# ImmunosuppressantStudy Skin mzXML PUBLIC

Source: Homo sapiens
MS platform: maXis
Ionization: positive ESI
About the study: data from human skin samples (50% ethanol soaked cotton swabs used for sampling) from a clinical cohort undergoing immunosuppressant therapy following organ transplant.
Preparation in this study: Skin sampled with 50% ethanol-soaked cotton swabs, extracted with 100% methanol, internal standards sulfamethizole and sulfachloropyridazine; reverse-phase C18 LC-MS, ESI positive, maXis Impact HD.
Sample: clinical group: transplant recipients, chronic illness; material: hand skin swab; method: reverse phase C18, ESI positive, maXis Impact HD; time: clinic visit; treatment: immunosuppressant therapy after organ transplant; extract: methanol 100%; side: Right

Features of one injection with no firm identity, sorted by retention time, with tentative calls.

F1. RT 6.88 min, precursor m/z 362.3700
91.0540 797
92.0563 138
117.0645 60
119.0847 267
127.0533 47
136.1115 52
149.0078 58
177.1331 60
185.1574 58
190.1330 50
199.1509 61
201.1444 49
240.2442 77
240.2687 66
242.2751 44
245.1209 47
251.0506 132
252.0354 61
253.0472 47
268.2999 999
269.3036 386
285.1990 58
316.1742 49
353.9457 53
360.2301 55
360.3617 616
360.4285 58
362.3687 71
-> By mass alone: 136.1115 C9H14N+, 91.0540 C7H7+.

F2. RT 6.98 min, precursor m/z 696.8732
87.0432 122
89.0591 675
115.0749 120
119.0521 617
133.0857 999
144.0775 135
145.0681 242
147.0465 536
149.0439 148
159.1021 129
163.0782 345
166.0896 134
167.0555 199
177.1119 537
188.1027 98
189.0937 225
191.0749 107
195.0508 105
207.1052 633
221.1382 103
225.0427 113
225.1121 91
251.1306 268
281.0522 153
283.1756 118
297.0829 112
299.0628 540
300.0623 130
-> By mass alone: 159.1021 C8H15O3+, 89.0591 C4H9O2+, 87.0432 C4H7O2+.

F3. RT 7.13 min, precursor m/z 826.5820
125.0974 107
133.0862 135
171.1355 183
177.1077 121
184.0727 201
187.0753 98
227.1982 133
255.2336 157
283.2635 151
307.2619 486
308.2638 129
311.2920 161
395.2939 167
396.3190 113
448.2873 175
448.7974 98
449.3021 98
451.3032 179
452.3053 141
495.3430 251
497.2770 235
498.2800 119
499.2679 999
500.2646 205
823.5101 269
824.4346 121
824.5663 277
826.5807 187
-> Ion formula probably C40H85NNaO14+. This ion alone may not settle the call.
